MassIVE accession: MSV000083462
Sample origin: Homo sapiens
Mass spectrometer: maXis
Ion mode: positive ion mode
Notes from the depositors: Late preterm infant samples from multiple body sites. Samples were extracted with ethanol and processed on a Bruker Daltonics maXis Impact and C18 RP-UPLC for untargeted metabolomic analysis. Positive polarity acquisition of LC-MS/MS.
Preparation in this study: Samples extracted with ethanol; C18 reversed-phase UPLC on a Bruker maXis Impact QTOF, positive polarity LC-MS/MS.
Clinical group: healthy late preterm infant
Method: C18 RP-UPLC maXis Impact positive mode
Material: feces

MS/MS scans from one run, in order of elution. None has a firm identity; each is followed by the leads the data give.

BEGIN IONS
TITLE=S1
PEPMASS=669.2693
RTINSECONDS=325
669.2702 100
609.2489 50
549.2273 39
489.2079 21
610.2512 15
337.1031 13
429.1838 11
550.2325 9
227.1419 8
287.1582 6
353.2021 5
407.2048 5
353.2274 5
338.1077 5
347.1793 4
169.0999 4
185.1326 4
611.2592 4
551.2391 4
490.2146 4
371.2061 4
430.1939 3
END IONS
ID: Ion C30H46NaO15+, likely [M+Na]+ of C30H46O15; structure open. A better scan would help confirm this.
Assigned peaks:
  669.2702 precursor
  609.2489 C28H42NaO13+ (loss of C2H4O2)
  551.2391 C24H39O14+
  549.2273 C26H38NaO11+
  489.2079 C24H34NaO9+
  185.1326 C14H17+

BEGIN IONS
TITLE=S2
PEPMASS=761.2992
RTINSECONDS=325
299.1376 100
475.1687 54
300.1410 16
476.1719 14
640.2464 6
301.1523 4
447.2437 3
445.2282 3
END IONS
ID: [M+H]+ of C39H44N4O12; a weak lead is Bilirubin glucuronide, C=CC1=C(C)C(=Cc2[nH]c(Cc3[nH]c(C=C4NC(=O)C(C)=C4C=C)c(C)c3CCC(=O)O)c(CCC(=O)OC3OC(C(=O)O)C(O)C(O)C3O)c2C)NC1=O or something close to it. Likely class: Tetrapyrroles and derivatives.
Chance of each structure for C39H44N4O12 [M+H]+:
  Bilirubin glucuronide, C=CC1=C(C)C(=Cc2[nH]c(Cc3[nH]c(C=C4NC(=O)C(C)=C4C=C)c(C)c3CCC(=O)O)c(CCC(=O)OC3OC(C(=O)O)C(O)C(O)C3O)c2C)NC1=O, p=23%
  mono(glucosyluronic acid)bilirubin, C=CC1=C(C)C(=Cc2[nH]c(Cc3[nH]c(C=C4NC(=O)C(C)=C4C=C)c(C)c3CCC(=O)OC3OC(C(=O)O)C(O)C(O)C3O)c(CCC(=O)O)c2C)NC1=O, p=21%
  C=CC1=C(C)C(=Cc2[nH]c(Cc3[nH]c(C=C4NC(=O)C(C)=C4C=C)c(C)c3CCC(=O)O)c(CCC(=O)OC3C(O)C(O)OC(C(=O)O)C3O)c2C)NC1=O, p=3%
  C=CC1=C(C)C(=Cc2[nH]c(Cc3[nH]c(C=C4NC(=O)C(C)=C4C=C)c(C)c3CCC(=O)O)c(CCC(=O)OC3C(O)OC(C(=O)O)C(O)C3O)c2C)NC1=O, p=3%
  something else, p=50%

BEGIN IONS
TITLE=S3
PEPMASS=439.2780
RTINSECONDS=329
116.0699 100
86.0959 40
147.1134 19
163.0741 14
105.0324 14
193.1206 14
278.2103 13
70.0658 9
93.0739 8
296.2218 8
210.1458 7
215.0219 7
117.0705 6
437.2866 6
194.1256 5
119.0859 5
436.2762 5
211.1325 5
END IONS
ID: Tentative composition C23H39N2O6+.
Assigned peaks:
  296.2218 C17H30NO3+
  278.2103 C17H28NO2+
  211.1325 C12H19O3+
  193.1206 C12H17O2+
  163.0741 C10H11O2+
  147.1134 C6H15N2O2+
  119.0859 C9H11+
  116.0699 C5H10NO2+
  105.0324 C7H5O+
  86.0959 C5H12N+
  70.0658 C4H8N+
Chance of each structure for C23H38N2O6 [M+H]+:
  CCC(C)C(NC(=O)CC1CCC(=O)C1CCCCCO)C(=O)N1CCCC1C(=O)O (in silico), p=17%
  something else, p=83%

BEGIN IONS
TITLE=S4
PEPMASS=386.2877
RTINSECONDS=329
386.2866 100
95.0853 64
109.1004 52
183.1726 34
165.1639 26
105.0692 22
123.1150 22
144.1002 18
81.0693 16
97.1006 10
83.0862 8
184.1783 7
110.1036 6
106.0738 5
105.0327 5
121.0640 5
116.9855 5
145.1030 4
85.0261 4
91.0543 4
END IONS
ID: Tentative composition C21H40NO5+. A better scan would help confirm this.
Assigned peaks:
  386.2866 precursor
  183.1726 C12H23O+
  165.1639 C12H21+
  121.0640 C8H9O+
  109.1004 C8H13+
  105.0692 C8H9+
  105.0327 C7H5O+
  97.1006 C7H13+
  95.0853 C7H11+
  91.0543 C7H7+
  83.0862 C6H11+
  81.0693 C6H9+

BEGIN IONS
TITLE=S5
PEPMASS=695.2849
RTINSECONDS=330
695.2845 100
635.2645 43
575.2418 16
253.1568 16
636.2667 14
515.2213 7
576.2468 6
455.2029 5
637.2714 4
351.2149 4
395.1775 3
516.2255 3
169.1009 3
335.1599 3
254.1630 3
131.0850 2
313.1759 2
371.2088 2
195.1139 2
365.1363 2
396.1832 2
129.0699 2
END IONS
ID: Tentative composition C32H48NaO15+.
Assigned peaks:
  695.2845 precursor
  635.2645 C30H44NaO13+ (loss of C2H4O2)
  575.2418 C28H40NaO11+
  515.2213 C26H36NaO9+
  455.2029 C24H32NaO7+
  371.2088 C19H31O7+
  335.1599 C20H24NaO3+
  313.1759 C18H26NaO3+
  169.1009 C13H13+

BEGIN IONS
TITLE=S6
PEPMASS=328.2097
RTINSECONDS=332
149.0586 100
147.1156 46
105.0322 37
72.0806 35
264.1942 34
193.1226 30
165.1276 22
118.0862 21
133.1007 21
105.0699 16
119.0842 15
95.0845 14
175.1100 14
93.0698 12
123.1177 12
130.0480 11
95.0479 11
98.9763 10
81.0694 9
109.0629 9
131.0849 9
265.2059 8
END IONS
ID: Composition C17H30NO5+; not identified further. A better scan would help confirm this.
Assigned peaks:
  264.1942 C16H26NO2+ (loss of CH2O2 + H2O)
  193.1226 C12H17O2+
  165.1276 C11H17O+
  149.0586 C9H9O2+
  147.1156 C11H15+
  133.1007 C10H13+
  131.0849 C10H11+
  123.1177 C9H15+
  119.0842 C9H11+
  118.0862 C5H12NO2+
  105.0699 C8H9+
  105.0322 C7H5O+
  95.0845 C7H11+
  95.0479 C6H7O+
  93.0698 C7H9+
  81.0694 C6H9+
  72.0806 C4H10N+

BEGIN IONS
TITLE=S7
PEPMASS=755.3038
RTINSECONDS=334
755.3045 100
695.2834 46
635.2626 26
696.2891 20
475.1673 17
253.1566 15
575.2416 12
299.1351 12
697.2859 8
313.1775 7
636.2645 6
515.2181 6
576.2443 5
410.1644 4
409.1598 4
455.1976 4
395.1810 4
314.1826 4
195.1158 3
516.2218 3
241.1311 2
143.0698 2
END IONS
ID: Neutral losses: C2H4O2 to 695.2834, C6H12O6 to 575.2416. No formula scored well. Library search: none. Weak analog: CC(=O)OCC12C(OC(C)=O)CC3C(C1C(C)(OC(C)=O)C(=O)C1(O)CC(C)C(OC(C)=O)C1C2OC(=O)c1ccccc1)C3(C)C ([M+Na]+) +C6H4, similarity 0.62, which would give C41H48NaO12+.

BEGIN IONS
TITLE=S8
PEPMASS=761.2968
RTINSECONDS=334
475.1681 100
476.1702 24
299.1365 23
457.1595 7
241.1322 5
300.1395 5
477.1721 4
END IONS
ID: [M+H]+ of C39H44N4O12; a weak lead is C=CC1=C(C)C(=Cc2[nH]c(Cc3[nH]c(C=C4NC(=O)C(C)=C4C=C)c(C)c3CCC(=O)O)c(CCC(=O)OC3C(O)OC(C(=O)O)C(O)C3O)c2C)NC1=O or something close to it. Likely class: Tetrapyrroles and derivatives.
Chance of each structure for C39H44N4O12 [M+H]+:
  Bilirubin glucuronide, C=CC1=C(C)C(=Cc2[nH]c(Cc3[nH]c(C=C4NC(=O)C(C)=C4C=C)c(C)c3CCC(=O)O)c(CCC(=O)OC3OC(C(=O)O)C(O)C(O)C3O)c2C)NC1=O, p=22%
  mono(glucosyluronic acid)bilirubin, C=CC1=C(C)C(=Cc2[nH]c(Cc3[nH]c(C=C4NC(=O)C(C)=C4C=C)c(C)c3CCC(=O)OC3OC(C(=O)O)C(O)C(O)C3O)c(CCC(=O)O)c2C)NC1=O, p=13%
  C=CC1=C(C)C(=Cc2[nH]c(Cc3[nH]c(C=C4NC(=O)C(C)=C4C=C)c(C)c3CCC(=O)O)c(CCC(=O)OC3C(O)OC(C(=O)O)C(O)C3O)c2C)NC1=O, p=12%
  C=CC1=C(C)C(=Cc2[nH]c(Cc3[nH]c(C=C4NC(=O)C(C)=C4C=C)c(C)c3CCC(=O)OC3C(O)C(O)OC(C(=O)O)C3O)c(CCC(=O)O)c2C)NC1=O, p=4%
  C=CC1=C(C)C(=Cc2[nH]c(Cc3[nH]c(C=C4NC(=O)C(C)=C4C=C)c(C)c3CCC(=O)O)c(CCC(=O)OC3C(O)C(O)OC(C(=O)O)C3O)c2C)NC1=O, p=3%
  something else, p=46%

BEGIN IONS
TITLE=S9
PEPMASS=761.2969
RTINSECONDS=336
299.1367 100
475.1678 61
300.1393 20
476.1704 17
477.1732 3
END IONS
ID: [M+H]+ of C39H44N4O12; a weak lead is Bilirubin glucuronide, C=CC1=C(C)C(=Cc2[nH]c(Cc3[nH]c(C=C4NC(=O)C(C)=C4C=C)c(C)c3CCC(=O)O)c(CCC(=O)OC3OC(C(=O)O)C(O)C(O)C3O)c2C)NC1=O or something close to it. Likely class: Tetrapyrroles and derivatives.
Chance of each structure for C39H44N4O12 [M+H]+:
  Bilirubin glucuronide, C=CC1=C(C)C(=Cc2[nH]c(Cc3[nH]c(C=C4NC(=O)C(C)=C4C=C)c(C)c3CCC(=O)O)c(CCC(=O)OC3OC(C(=O)O)C(O)C(O)C3O)c2C)NC1=O, p=23%
  mono(glucosyluronic acid)bilirubin, C=CC1=C(C)C(=Cc2[nH]c(Cc3[nH]c(C=C4NC(=O)C(C)=C4C=C)c(C)c3CCC(=O)OC3OC(C(=O)O)C(O)C(O)C3O)c(CCC(=O)O)c2C)NC1=O, p=21%
  C=CC1=C(C)C(=Cc2[nH]c(Cc3[nH]c(C=C4NC(=O)C(C)=C4C=C)c(C)c3CCC(=O)O)c(CCC(=O)OC3C(O)C(O)OC(C(=O)O)C3O)c2C)NC1=O, p=3%
  C=CC1=C(C)C(=Cc2[nH]c(Cc3[nH]c(C=C4NC(=O)C(C)=C4C=C)c(C)c3CCC(=O)O)c(CCC(=O)OC3C(O)OC(C(=O)O)C(O)C3O)c2C)NC1=O, p=3%
  something else, p=50%

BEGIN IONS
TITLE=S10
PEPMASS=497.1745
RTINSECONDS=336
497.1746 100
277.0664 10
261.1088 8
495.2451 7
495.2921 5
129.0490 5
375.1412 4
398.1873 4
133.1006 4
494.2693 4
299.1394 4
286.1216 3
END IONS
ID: Ion C25H30NaO9+, likely [M+Na]+ of C25H30O9; structure open. Likely class: Benzene and substituted derivatives. A better scan would help confirm this.
Assigned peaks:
  497.1746 precursor
  299.1394 C20H20NaO+
  277.0664 C12H14NaO6+
  261.1088 C13H18NaO4+

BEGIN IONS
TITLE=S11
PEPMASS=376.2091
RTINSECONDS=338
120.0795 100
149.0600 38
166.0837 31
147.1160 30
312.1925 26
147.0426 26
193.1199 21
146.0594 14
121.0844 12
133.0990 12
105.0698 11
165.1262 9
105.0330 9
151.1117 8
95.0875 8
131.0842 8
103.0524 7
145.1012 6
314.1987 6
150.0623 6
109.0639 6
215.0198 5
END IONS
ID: Ion C21H30NO5+, likely [M+H]+ of C21H29NO5; structure open. Likely class: Carboxylic acids and derivatives.
Assigned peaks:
  165.1262 C11H17O+
  151.1117 C10H15O+
  149.0600 C9H9O2+
  147.1160 C11H15+
  147.0426 C9H7O2+
  146.0594 C9H8NO+
  145.1012 C11H13+
  131.0842 C10H11+
  120.0795 C8H10N+
  109.0639 C7H9O+
  105.0698 C8H9+
  105.0330 C7H5O+

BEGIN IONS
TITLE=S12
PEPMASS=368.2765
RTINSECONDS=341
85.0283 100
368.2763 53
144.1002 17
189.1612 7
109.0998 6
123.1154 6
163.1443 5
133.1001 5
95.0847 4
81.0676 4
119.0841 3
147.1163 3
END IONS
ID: Composition C21H38NO4+; not identified further. Likely class: Fatty Acyls. A better scan would help confirm this.
Assigned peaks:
  368.2763 precursor
  133.1001 C10H13+
  123.1154 C9H15+
  109.0998 C8H13+
  95.0847 C7H11+
  85.0283 C4H5O2+

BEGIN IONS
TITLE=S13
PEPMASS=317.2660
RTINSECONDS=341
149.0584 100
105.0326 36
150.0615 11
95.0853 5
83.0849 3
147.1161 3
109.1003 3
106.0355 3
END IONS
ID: Ion C18H37O4+, likely [M+H]+ of C18H36O4; structure open.

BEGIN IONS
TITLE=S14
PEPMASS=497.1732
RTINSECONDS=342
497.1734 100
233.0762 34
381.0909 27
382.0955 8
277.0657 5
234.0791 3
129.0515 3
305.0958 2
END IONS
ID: Tentative composition C25H30NaO9+. A better scan would help confirm this.

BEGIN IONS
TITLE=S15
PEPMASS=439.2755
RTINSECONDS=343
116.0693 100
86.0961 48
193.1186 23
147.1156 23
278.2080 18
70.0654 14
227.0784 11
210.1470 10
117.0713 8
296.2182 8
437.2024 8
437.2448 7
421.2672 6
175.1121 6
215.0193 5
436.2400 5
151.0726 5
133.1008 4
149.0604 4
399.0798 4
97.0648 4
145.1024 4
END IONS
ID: Tentative composition C23H39N2O6+. A better scan would help confirm this.
Assigned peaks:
  421.2672 C23H37N2O5+ (loss of H2O)
  210.1470 C12H20NO2+
  193.1186 C7H17N2O4+
  175.1121 C12H15O+
  151.0726 C4H11N2O4+
  149.0604 C9H9O2+
  147.1156 C11H15+
  133.1008 C10H13+
  116.0693 C5H10NO2+
  86.0961 C5H12N+
  70.0654 C4H8N+
Chance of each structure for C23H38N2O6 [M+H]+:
  CCC(C)C(NC(=O)CC1CCC(=O)C1CCCCCO)C(=O)N1CCCC1C(=O)O (in silico), p=12%
  something else, p=88%

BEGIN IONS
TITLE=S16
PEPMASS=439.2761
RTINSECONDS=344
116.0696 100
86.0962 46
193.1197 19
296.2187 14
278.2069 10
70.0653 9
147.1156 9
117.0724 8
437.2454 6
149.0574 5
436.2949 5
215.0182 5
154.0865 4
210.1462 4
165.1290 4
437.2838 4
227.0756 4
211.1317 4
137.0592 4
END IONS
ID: Tentative composition C23H39N2O6+.
Assigned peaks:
  193.1197 C7H17N2O4+
  165.1290 C11H17O+
  154.0865 C8H12NO2+
  149.0574 C4H9N2O4+
  147.1156 C11H15+
  116.0696 C5H10NO2+
  86.0962 C5H12N+
  70.0653 C4H8N+
Chance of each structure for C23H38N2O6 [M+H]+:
  CCC(C)C(NC(=O)CC1CCC(=O)C1CCCCCO)C(=O)N1CCCC1C(=O)O (in silico), p=17%
  something else, p=83%

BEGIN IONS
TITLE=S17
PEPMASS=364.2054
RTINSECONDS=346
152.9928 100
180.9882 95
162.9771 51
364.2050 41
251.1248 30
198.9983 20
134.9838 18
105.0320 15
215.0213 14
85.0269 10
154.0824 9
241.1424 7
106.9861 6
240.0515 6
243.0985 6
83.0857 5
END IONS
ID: Tentative composition C18H31NNaO5+. Another ion of the same compound would help confirm this.

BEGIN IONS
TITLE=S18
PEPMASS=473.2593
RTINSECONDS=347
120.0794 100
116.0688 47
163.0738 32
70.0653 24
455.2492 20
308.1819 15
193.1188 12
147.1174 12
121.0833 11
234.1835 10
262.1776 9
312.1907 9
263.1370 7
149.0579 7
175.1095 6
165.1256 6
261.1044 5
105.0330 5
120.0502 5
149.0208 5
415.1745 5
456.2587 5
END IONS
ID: Tentative composition C26H37N2O6+. A better scan would help confirm this.
Assigned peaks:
  193.1188 C7H17N2O4+
  175.1095 C7H15N2O3+
  149.0208 C3H5N2O5+
  147.1174 C11H15+
  120.0794 C8H10N+
  105.0330 C7H5O+
  70.0653 C4H8N+

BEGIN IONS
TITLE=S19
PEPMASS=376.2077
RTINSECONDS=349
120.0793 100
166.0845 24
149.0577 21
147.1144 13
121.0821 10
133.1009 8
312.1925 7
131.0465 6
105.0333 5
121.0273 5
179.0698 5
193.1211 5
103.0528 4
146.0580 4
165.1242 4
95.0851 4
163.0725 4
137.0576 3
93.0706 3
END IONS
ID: Ion C21H30NO5+, likely [M+H]+ of C21H29NO5; structure open. Likely class: Carboxylic acids and derivatives. A better scan would help confirm this.
Assigned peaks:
  193.1211 C12H17O2+
  179.0698 C10H11O3+
  133.1009 C10H13+
  121.0273 C7H5O2+
  120.0793 C8H10N+
  105.0333 C7H5O+
  103.0528 C8H7+

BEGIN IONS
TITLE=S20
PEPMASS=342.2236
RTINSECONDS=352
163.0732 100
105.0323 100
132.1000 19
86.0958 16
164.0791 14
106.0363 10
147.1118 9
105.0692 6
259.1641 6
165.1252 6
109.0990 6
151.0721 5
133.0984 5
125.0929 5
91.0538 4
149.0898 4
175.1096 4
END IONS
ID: By mass alone: 147.1118 C6H15N2O2+, 86.0958 C5H12N+. No formula scored well. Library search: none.

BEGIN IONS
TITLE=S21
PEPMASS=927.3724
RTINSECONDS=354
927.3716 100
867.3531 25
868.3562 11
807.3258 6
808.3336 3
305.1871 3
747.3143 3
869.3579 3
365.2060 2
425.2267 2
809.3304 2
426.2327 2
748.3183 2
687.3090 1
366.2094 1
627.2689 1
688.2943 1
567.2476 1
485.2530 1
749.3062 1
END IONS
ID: Neutral losses: C2H4O2 to 867.3531, C6H12O6 to 747.3143. No formula scored well. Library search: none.

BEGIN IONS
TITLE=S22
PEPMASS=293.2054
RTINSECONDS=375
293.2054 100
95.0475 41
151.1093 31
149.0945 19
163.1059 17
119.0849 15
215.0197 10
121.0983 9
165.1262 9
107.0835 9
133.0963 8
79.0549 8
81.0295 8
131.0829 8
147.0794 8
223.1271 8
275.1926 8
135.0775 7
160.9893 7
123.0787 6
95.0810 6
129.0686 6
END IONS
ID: By mass alone: 133.0963 C5H13N2O2+, 79.0549 C6H7+. No formula scored well. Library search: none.
